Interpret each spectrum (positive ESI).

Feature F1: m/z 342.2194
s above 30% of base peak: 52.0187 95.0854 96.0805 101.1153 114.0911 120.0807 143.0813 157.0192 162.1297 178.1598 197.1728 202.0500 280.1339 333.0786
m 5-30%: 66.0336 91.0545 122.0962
Fragments with one fitting formula: 143.0813 C6H11N2O2+, 122.0962 C8H12N+, 120.0807 C8H10N+, 96.0805 C6H10N+, 95.0854 C7H11+, 91.0545 C7H7+, 66.0336 C4H4N+, 52.0187 C3H2N+. No formula scored well. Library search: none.

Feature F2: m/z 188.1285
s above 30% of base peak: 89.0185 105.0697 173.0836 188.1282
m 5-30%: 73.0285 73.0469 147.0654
Tentative composition C9H18NO3+.

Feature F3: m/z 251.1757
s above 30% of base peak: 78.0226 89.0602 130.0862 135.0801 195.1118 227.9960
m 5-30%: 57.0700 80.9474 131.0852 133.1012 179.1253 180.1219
Tentative composition C14H23N2O2+. (p = 0.56).
Peak formulas, by exact mass: 57.0700 = C4H9+ (C10H14N2O2 lost); 130.0862 = C6H12NO2+ (C8H11N lost); 131.0852 = C10H11+ (C4H12N2O2 lost); 133.1012 = C10H13+ (C4H10N2O2 lost); 135.0801 = C9H11O+ (C5H12N2O lost); 195.1118 = C10H15N2O2+ (C4H8 lost)

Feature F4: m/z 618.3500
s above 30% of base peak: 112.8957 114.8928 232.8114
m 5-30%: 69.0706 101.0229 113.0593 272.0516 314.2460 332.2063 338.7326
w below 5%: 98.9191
Fragments with one fitting formula: 101.0229 C4H5O3+, 69.0706 C5H9+. No formula scored well. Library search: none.

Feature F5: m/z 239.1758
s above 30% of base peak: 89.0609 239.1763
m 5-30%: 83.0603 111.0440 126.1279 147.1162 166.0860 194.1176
Tentative composition C13H23N2O2+. (p = 0.68).
Peak formulas, by exact mass: 83.0603 = C4H7N2+ (C9H16O2 lost); 111.0440 = C6H7O2+ (C7H16N2 lost); 126.1279 = C8H16N+ (C5H7NO2 lost); 147.1162 = C11H15+ (C2H8N2O2 lost); 166.0860 = C9H12NO2+ (C4H11N lost); 194.1176 = C11H16NO2+ (C2H7N lost); 239.1763 = C13H23N2O2+ (precursor)

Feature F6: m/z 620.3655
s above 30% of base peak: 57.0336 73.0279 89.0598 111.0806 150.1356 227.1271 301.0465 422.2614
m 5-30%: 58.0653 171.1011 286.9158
Fragments with one fitting formula: 111.0806 C7H11O+, 89.0598 C4H9O2+, 73.0279 C3H5O2+, 58.0653 C3H8N+, 57.0336 C3H5O+. No formula scored well. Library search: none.

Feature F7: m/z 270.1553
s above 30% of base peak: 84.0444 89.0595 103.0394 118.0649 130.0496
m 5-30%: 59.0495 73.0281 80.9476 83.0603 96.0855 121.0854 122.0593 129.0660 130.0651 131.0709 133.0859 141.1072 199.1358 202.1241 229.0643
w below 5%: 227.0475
Fragments with one fitting formula: 133.0859 C6H13O3+, 129.0660 C5H9N2O2+, 121.0854 C5H13O3+, 89.0595 C4H9O2+, 83.0603 C4H7N2+, 59.0495 C3H7O+. No formula scored well. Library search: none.

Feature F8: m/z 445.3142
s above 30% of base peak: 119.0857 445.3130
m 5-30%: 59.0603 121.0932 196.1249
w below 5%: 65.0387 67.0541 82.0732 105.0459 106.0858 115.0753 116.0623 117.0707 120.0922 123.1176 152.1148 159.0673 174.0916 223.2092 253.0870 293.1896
Fragments with one fitting formula: 119.0857 C9H11+, 106.0858 C4H12NO2+, 67.0541 C5H7+, 59.0603 C2H7N2+. No formula scored well. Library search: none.

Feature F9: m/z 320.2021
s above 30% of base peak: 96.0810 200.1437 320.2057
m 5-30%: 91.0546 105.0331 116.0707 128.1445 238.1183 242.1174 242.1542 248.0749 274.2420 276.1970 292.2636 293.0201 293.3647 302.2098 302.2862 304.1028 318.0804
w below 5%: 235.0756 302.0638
Composition C22H26NO+; not identified further. (p = 0.92).
Peak formulas, by exact mass: 91.0546 = C7H7+; 96.0810 = C6H10N+; 105.0331 = C7H5O+; 200.1437 = C14H18N+ (C8H8O lost); 242.1542 = C16H20NO+ (C6H6 lost)
Candidates, with the chance of each: lobeline, CN1C(CC(=O)c2ccccc2)CCCC1CC(O)c1ccccc1 as [M+H-H2O]+ 0.30; O=C(CCN1CC2(c3ccccc3)CCCC1C2)c1ccccc1 as [M+H]+ 0.04; not listed 0.66

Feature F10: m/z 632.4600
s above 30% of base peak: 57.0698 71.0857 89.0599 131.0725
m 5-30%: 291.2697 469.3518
Fragments with one fitting formula: 89.0599 C4H9O2+, 71.0857 C5H11+, 57.0698 C4H9+. No formula scored well. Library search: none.

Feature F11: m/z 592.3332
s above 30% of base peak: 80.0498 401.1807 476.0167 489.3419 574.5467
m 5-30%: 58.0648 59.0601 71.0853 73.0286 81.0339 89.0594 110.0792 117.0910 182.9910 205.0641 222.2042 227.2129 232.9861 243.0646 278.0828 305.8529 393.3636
Fragments with one fitting formula: 117.0910 C6H13O2+, 89.0594 C4H9O2+, 81.0339 C5H5O+, 80.0498 C5H6N+, 73.0286 C3H5O2+, 71.0853 C5H11+, 59.0601 C2H7N2+, 58.0648 C3H8N+. No formula scored well. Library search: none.

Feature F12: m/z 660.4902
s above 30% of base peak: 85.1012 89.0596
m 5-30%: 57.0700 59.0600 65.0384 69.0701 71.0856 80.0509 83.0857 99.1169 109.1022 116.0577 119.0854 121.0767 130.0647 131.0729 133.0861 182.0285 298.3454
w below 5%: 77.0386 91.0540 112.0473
[M+NH4]+ of C32H66O12; a weak lead is CCCCCCCCCCOCCOCCOCCOCCOCCOCCOCCOCCOCCOCCOCCO or something close to it. (p = 0.55).
Peak formulas, by exact mass: 57.0700 = C4H9+; 65.0384 = C5H5+; 69.0701 = C5H9+; 71.0856 = C5H11+; 77.0386 = C6H5+; 83.0857 = C6H11+; 85.1012 = C6H13+; 89.0596 = C4H9O2+; 91.0540 = C7H7+; 99.1169 = C7H15+; 119.0854 = C9H11+; 133.0861 = C6H13O3+; 182.0285 = C4H8NO7+; 298.3454 = C20H44N+
Candidates for C32H66O12 [M+NH4]+, with the chance of each: CCCCCCCCCCOCCOCCOCCOCCOCCOCCOCCOCCOCCOCCOCCO 0.55; not listed 0.45

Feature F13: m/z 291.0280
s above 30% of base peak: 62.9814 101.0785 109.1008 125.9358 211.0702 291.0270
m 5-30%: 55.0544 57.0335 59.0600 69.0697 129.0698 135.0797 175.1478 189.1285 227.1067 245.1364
Losses from the precursor: SO3 to 211.0702. Fragments with one fitting formula: 69.0697 C5H9+, 59.0600 C2H7N2+, 57.0335 C3H5O+, 55.0544 C4H7+. No formula scored well. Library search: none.

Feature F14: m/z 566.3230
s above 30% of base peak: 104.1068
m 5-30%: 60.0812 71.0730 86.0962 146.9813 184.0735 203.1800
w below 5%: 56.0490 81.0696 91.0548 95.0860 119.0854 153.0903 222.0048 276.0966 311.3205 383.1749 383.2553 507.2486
Ion C28H50NNaO7P+, likely [M+Na]+ of C28H50NO7P; structure open. (p = 0.92).
Peak formulas, by exact mass: 56.0490 = C3H6N+; 60.0812 = C3H10N+; 81.0696 = C6H9+; 86.0962 = C5H12N+; 95.0860 = C7H11+; 104.1068 = C5H14NO+; 146.9813 = C2H5NaO4P+; 203.1800 = C15H23+; 276.0966 = C9H20NNaO5P+

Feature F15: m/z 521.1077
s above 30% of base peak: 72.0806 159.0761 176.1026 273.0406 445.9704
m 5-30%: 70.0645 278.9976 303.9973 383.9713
Fragments with one fitting formula: 159.0761 C6H11N2O3+, 72.0806 C4H10N+, 70.0645 C4H8N+. No formula scored well. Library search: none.

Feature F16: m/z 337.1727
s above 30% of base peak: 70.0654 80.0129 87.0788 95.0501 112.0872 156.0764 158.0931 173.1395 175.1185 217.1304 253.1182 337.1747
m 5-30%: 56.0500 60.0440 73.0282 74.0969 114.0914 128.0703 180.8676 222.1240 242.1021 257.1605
Losses from the precursor: C6H10O5 to 175.1185. Fragments with one fitting formula: 173.1395 C7H17N4O+, 156.0764 C6H10N3O2+, 114.0914 C6H12NO+, 80.0129 C4H2NO+, 74.0969 C4H12N+, 73.0282 C3H5O2+, 70.0654 C4H8N+, 60.0440 C2H6NO+, 56.0500 C3H6N+. Candidate ion formulas, none certain: C12H25N4O7+ (score 0.20, explains 91%). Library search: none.

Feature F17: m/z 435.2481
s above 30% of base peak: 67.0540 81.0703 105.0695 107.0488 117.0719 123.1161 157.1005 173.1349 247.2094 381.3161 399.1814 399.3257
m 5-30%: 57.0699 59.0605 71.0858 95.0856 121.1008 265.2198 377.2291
Fragments with one fitting formula: 157.1005 C12H13+, 123.1161 C9H15+, 121.1008 C9H13+, 105.0695 C8H9+, 95.0856 C7H11+, 81.0703 C6H9+, 71.0858 C5H11+, 67.0540 C5H7+, 59.0605 C2H7N2+, 57.0699 C4H9+. Candidate ion formulas, none certain: C27H35N2OS+ (score 0.15, explains 67%). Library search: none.

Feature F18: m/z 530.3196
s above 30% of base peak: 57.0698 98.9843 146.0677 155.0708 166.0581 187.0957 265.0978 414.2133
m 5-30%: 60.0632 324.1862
Fragments with one fitting formula: 155.0708 C8H11O3+, 57.0698 C4H9+. No formula scored well. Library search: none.

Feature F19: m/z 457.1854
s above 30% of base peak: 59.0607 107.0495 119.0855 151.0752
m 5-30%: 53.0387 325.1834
Fragments with one fitting formula: 119.0855 C9H11+, 107.0495 C7H7O+, 59.0607 C2H7N2+, 53.0387 C4H5+. No formula scored well. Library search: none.

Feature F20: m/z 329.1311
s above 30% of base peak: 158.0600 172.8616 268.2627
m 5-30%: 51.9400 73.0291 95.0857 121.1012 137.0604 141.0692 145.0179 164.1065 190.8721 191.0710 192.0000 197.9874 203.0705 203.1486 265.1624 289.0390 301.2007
Fragments with one fitting formula: 141.0692 C11H9+, 121.1012 C9H13+, 95.0857 C7H11+, 73.0291 C3H5O2+. No formula scored well. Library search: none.

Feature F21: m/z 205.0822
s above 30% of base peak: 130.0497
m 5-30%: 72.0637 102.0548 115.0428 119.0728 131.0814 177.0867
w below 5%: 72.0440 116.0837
Losses from the precursor: C2H5NO2 to 130.0497. Fragments with one fitting formula: 131.0814 C5H11N2O2+, 130.0497 C5H8NO3+, 102.0548 C4H8NO2+. No formula scored well. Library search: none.

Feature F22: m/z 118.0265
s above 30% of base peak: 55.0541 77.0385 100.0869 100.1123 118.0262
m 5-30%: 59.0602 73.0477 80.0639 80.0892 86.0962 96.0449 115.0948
No formula scored well. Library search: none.
